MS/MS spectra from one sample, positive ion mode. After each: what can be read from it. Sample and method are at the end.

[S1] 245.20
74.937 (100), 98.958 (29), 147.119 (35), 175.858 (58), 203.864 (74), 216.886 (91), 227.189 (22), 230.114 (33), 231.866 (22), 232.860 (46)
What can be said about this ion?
Likely inorganic or metal-containing ion. This scan alone may not settle the call. RT = 1100 s

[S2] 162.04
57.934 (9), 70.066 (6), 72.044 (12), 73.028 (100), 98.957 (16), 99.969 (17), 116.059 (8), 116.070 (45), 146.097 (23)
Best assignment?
Low-mass fragments fit 73.028 C3H5O2+. RT = 1098 s

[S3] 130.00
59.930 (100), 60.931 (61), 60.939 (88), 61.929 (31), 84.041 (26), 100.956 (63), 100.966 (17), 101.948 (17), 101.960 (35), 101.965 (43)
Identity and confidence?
Likely inorganic or metal-containing ion. RT = 1100 s

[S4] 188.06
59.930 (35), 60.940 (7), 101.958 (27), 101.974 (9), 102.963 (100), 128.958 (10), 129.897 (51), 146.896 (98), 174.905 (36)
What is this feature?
Likely inorganic or metal-containing ion. RT = 1099 s

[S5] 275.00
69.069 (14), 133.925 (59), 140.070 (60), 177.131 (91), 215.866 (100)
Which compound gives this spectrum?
Likely inorganic or metal-containing ion. This scan alone may not settle the call. RT = 1101 s

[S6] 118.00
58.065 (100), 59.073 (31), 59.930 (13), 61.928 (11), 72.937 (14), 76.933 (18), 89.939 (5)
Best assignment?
Likely inorganic or metal-containing ion. This scan alone may not settle the call. RT = 1100 s

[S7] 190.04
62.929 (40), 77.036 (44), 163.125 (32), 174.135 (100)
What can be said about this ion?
Likely inorganic or metal-containing ion. This scan alone may not settle the call. RT = 1099 s

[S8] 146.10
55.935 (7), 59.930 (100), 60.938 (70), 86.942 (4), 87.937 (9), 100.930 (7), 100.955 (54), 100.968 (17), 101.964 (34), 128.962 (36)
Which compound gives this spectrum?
Likely inorganic or metal-containing ion. RT = 1099 s

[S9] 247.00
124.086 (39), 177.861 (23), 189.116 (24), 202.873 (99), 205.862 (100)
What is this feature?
Likely inorganic or metal-containing ion. This scan alone may not settle the call. RT = 1100 s

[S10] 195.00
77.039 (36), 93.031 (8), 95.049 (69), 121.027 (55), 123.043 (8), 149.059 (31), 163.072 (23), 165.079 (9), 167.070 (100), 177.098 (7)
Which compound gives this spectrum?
No confident match or formula. RT = 1100 s

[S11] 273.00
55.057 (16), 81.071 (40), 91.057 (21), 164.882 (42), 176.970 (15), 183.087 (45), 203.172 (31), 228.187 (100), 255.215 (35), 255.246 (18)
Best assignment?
Likely inorganic or metal-containing ion. This scan alone may not settle the call. RT = 1098 s

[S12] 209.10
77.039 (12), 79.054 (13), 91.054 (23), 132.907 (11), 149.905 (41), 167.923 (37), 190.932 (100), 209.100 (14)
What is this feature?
Likely inorganic or metal-containing ion. This scan alone may not settle the call. RT = 1100 s

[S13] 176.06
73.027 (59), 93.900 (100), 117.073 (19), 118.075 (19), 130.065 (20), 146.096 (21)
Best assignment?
No confident match or formula. RT = 1098 s

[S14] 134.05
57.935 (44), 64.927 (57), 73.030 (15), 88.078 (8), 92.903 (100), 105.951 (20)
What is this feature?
Likely inorganic or metal-containing ion. RT = 1099 s

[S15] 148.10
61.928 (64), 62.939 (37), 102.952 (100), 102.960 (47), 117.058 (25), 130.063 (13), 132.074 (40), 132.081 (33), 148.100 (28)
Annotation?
Likely inorganic or metal-containing ion. This scan alone may not settle the call. RT = 1099 s

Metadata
Species: Mus musculus
MS platform: ABI Sciex 5600 TripleTOF
Preparation in this study: Serum extracted with 4 volumes cold methanol with deuterated internal standards, dried, redissolved in 10% acetonitrile; reversed-phase UPLC BEH C18, ABI Sciex 5600 TripleTOF.
Treatment: none (chow diet)
Genotype: Ahr knockout (Ahr-/-)
Material: serum
Sample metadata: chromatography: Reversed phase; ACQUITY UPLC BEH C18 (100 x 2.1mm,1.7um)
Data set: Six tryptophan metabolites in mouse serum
